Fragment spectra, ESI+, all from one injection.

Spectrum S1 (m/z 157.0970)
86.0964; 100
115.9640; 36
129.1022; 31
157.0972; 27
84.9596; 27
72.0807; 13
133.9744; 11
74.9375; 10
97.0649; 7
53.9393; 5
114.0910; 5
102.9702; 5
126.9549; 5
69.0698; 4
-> Ion C7H13N2O2+, likely [M+H]+ of C7H12N2O2; structure open. Retention time: 6.9 min.
Candidates, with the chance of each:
4-hydroxy-5-(2-methylpropyl)-1,3-dihydroimidazol-2-one, CC(C)Cc1[nH]c(=O)[nH]c1O as [M+H]+: 0.19
CC(C)CC(NC(N)=O)C(=O)O as [M+H-H2O]+: 0.06
5-butan-2-ylimidazolidine-2,4-dione, CCC(C)C1NC(=O)NC1=O as [M+H]+: 0.05
4-butyl-5-hydroxy-1,3-dihydroimidazol-2-one, CCCCc1[nH]c(=O)[nH]c1O as [M+H]+: 0.03
not listed: 0.67
Annotated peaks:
157.0972 C7H13N2O2+ (precursor)
129.1022 C6H13N2O+ loss of CO
114.0910 C6H12NO+ loss of HNCO
97.0649 C6H9O+ loss of CH4N2O
86.0964 C5H12N+ loss of C2HNO2
72.0807 C4H10N+ loss of C3H3NO2
69.0698 C5H9+ loss of C2H4N2O2

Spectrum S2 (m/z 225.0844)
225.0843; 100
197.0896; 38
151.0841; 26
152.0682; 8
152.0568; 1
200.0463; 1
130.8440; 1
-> Ion formula probably C8H14N2NaO4+. Retention time: 7.0 min.
Annotated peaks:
225.0843 C8H14N2NaO4+ (precursor)
197.0896 C7H14N2NaO3+ loss of CO
152.0682 C6H11NNaO2+ loss of C2H3NO2
151.0841 C6H12N2NaO+ loss of C2H2O3

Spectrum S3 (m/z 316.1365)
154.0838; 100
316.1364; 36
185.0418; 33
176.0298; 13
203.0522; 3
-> Ion C12H23NNaO7+, likely [M+Na]+ of C12H23NO7; structure open. Retention time: 7.0 min.
Candidates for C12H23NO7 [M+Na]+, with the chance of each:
Fructosyl isoleucine, CCC(C)C(NC1(CO)OC(CO)C(O)C1O)C(=O)O: 0.07
Fructosyl leucine, CC(C)CC(NC1(CO)OC(CO)C(O)C1O)C(=O)O: 0.06
CC(=O)NCCCCOC1OC(CO)C(O)C(O)C1O (in silico): 0.03
not listed: 0.84
Annotated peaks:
316.1364 C12H23NNaO7+ (precursor)
185.0418 C6H10NaO5+ loss of C6H13NO2
154.0838 C6H13NNaO2+ loss of C6H10O5

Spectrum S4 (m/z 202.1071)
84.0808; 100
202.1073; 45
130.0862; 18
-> Ion C9H16NO4+, likely [M+H]+ of C9H15NO4; structure open. Retention time: 7.1 min.
Annotated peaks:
202.1073 C9H16NO4+ (precursor)
130.0862 C6H12NO2+ loss of C3H4O2
84.0808 C5H10N+ loss of C4H6O4

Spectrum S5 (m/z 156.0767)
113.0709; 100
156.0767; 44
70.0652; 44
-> Ion C6H10N3O2+, likely [M+H]+ of C6H9N3O2; structure open. Retention time: 7.1 min.
Annotated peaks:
156.0767 C6H10N3O2+ (precursor)
113.0709 C5H9N2O+ loss of HNCO
70.0652 C4H8N+ loss of C2H2N2O2

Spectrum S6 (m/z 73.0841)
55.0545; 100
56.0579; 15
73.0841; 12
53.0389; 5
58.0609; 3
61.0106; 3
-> The ion is C4H10N+. What was isolated is the M+1 isotope of that ion. Retention time: 7.1 min.

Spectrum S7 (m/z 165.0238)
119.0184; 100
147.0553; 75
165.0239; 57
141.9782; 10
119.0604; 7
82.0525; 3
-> Mass differences fit CH2O2 to 119.0184. Retention time: 7.2 min.

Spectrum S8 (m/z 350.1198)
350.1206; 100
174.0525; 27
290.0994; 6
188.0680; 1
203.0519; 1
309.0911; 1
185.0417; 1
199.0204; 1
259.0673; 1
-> Candidate ion formulas, none certain: C15H21NNaO7+, score 0.09. Mass differences fit C2H4O2 to 290.0994. Retention time: 7.2 min.

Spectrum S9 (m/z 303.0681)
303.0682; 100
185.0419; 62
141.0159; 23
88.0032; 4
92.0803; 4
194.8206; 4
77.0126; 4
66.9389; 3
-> Ion formula probably C10H16NaO9+. Retention time: 7.2 min.
Candidates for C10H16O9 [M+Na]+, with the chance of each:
O=CC(=O)C(O)COC1OC(CO)C(O)C(O)C1O (in silico): 0.06
O=C(O)CCC(=O)OCC1OC(O)C(O)C(O)C1O: 0.06
O=C(O)CCC(=O)OC1C(O)C(O)C(O)C(O)C1O: 0.04
O=C(O)CCC(=O)OC1OC(CO)C(O)C(O)C1O (in silico): 0.03
not listed: 0.81
Annotated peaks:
303.0682 C10H16NaO9+ (precursor)
185.0419 C6H10NaO5+ loss of C4H6O4
141.0159 C4H6NaO4+ loss of C6H10O5

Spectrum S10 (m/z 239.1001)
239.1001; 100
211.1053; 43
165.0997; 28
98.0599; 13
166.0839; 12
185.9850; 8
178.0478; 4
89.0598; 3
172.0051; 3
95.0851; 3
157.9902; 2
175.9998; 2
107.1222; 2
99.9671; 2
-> Ion formula probably C9H16N2NaO4+. Retention time: 7.3 min.
Annotated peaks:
239.1001 C9H16N2NaO4+ (precursor)
211.1053 C8H16N2NaO3+ loss of CO
178.0478 C7H9NNaO3+ loss of C2H7NO
166.0839 C7H13NNaO2+ loss of C2H3NO2
165.0997 C7H14N2NaO+ loss of C2H2O3
98.0599 C5H8NO+ loss of C4H8NNaO3
95.0851 C7H11+ loss of C2H5N2NaO4
89.0598 C4H9O2+ loss of C5H7N2NaO2

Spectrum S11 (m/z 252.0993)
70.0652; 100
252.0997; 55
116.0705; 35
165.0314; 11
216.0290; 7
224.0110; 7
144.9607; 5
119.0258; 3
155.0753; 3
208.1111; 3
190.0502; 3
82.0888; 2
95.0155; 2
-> Ion formula probably C11H19KNO3+. This ion alone may not settle the call. Retention time: 7.3 min.
Annotated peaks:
252.0997 C11H19KNO3+ (precursor)
165.0314 C7H10KO2+ loss of C4H9NO
116.0705 C5H10NO2+ loss of C6H9KO
70.0652 C4H8N+ loss of C7H11KO3

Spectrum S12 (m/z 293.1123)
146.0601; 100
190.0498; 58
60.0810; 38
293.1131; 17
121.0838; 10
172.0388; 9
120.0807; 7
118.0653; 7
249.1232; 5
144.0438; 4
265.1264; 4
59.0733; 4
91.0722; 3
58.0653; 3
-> Candidate ion formulas, none certain: C14H17N2O5+, score 0.58. Top candidate: [M+H]+ of C14H16N2O5. If C14H17N2O5+: fragments: 249.1232 C13H17N2O3+, 190.0498 C10H8NO3+, 172.0388 C10H6NO2+, 146.0601 C9H8NO+, 144.0438 C9H6NO+, 120.0807 C8H10N+, 118.0653 C8H8N+, 60.0810 C3H10N+. Retention time: 7.3 min.

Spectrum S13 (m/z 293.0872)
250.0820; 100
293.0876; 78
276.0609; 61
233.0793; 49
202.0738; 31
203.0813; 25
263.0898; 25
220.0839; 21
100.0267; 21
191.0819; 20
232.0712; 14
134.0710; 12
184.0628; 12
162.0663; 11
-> Ion C12H13N4O5+, likely [M+H]+ of C12H12N4O5; structure open. Retention time: 7.5 min.
Annotated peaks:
293.0876 C12H13N4O5+ (precursor)
276.0609 C12H10N3O5+ loss of NH3
250.0820 C11H12N3O4+ loss of HNCO
233.0793 C11H11N3O3+•
232.0712 C11H10N3O3+ loss of CH3NO2
220.0839 C11H12N2O3+•
203.0813 C11H11N2O2+ loss of CH2N2O3
202.0738 C11H10N2O2+•
191.0819 C10H11N2O2+ loss of C2H2N2O3
184.0628 C11H8N2O+•
162.0663 C8H8N3O+ loss of C4H5NO4
134.0710 C7H8N3+ loss of C5H5NO5

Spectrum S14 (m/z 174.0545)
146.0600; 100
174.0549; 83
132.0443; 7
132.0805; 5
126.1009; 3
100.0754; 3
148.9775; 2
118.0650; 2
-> [M+H]+ of C10H7NO2; probably 2-quinolinecarboxylic acid, O=C(O)c1ccc2ccccc2n1 or a near isomer. Retention time: 7.5 min.
Candidates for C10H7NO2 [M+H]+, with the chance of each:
2-quinolinecarboxylic acid, O=C(O)c1ccc2ccccc2n1: 0.18
not listed: 0.82
Annotated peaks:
174.0549 C10H8NO2+ (precursor)
146.0600 C9H8NO+ loss of CO
132.0443 C8H6NO+ loss of C2H2O

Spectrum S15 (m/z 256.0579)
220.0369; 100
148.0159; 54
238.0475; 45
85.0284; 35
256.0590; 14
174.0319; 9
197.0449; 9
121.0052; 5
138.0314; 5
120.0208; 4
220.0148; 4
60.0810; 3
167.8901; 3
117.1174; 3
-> Likely metal adduct ion. Retention time: 7.5 min.

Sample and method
Organism or sample type: Homo sapiens
Method: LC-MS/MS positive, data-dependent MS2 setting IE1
Material: serum
Study: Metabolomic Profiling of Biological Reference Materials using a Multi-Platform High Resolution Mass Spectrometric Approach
Keywords: Metabolomics, Biofluid
